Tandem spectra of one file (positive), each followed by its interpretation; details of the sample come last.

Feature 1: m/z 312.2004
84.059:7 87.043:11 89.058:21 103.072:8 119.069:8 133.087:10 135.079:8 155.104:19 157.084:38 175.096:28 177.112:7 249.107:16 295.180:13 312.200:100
Fragments with one fitting formula: 119.069 C5H11O3+. No formula scored well. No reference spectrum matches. RT 3.5 min.

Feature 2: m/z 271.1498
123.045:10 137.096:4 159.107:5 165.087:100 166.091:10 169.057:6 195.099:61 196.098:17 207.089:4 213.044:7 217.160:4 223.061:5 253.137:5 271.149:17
No formula scored well. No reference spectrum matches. RT 3.5 min.

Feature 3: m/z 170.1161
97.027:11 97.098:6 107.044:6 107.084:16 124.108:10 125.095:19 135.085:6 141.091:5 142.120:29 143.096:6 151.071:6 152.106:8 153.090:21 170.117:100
Precursor loses NH3 to 153.090, CO to 142.120, CH3NO to 125.095. Fragments with one fitting formula: 152.106 C9H14NO+. No formula scored well. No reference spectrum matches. RT 3.4 min.

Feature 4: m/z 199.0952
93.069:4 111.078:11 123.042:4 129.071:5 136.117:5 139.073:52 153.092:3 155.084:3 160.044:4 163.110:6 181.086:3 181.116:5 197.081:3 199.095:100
Tentative composition C10H15O4+. A better scan would help confirm this. RT 3.4 min.

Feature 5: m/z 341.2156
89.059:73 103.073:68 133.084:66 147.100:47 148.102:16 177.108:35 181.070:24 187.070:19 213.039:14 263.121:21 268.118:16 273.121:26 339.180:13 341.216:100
Likely formula C15H32O8 ([M+H]+, ion C15H33O8+). RT 3.6 min.

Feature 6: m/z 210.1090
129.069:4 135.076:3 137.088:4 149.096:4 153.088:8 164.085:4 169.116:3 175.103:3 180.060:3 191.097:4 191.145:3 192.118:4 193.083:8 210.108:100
Tentative composition C9H17NNaO3+. This ion alone may not settle the call. RT 3.4 min.

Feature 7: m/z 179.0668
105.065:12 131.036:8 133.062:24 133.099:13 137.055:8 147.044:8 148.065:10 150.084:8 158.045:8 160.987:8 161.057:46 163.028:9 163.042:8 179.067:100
Precursor loses C2H2O to 137.055, CH2O2 to 133.062, C2H2O3 to 105.065. Fragments with one fitting formula: 105.065 C3H9N2O2+. No formula scored well. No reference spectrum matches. RT 3.6 min.

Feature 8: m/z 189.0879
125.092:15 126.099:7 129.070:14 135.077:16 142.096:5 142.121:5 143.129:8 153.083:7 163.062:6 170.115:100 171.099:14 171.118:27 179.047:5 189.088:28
No formula scored well. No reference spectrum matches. RT 3.4 min.

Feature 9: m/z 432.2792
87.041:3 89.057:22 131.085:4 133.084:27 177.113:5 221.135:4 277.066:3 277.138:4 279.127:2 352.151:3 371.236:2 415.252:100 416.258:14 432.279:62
Precursor loses NH3 to 415.252. No formula scored well. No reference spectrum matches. RT 3.6 min.

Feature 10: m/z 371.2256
89.058:20[C4H9O2+] 90.060:4 133.085:34[C6H13O3+] 173.076:4 177.085:5 177.110:30[C8H17O4+] 221.136:10[C10H21O5+] 261.098:4 287.125:6 345.099:5 369.124:4 369.150:6 369.176:4 371.226:100[precursor]
Tentative composition C16H35O9+. RT 3.4 min.

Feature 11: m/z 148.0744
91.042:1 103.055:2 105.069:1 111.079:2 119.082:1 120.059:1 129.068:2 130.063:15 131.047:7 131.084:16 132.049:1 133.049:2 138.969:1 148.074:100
Precursor loses NH3 to 131.047, H2O to 130.063. Fragments with one fitting formula: 105.069 C8H9+. No formula scored well. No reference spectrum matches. RT 3.6 min.

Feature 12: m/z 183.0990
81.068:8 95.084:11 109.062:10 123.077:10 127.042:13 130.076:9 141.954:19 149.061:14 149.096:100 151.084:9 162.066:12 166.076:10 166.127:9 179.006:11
No formula scored well. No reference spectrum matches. RT 3.5 min.

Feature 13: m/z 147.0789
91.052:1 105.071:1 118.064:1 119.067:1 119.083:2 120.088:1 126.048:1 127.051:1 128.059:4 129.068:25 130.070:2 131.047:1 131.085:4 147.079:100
Precursor loses H2O to 129.068. Fragments with one fitting formula: 131.085 C10H11+. No formula scored well. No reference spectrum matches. RT 3.4 min.

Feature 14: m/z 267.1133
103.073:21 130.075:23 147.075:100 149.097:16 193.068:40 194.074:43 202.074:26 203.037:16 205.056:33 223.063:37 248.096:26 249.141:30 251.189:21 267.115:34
No formula scored well. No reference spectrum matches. RT 3.4 min.

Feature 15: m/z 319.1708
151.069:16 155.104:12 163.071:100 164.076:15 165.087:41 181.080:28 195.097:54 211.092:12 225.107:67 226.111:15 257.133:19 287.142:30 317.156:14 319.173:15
[M+H]+ of C11H22N6O5; a weak lead is COCN(CO)c1nc(NCO)nc(N(COC)COC)n1 or something close to it. RT 3.5 min.

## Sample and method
Organism listed for the study: Sediment community
MS platform: maXis
This injection: extract: ethyl acetate; method: maXis; material: sediment extract
Dataset: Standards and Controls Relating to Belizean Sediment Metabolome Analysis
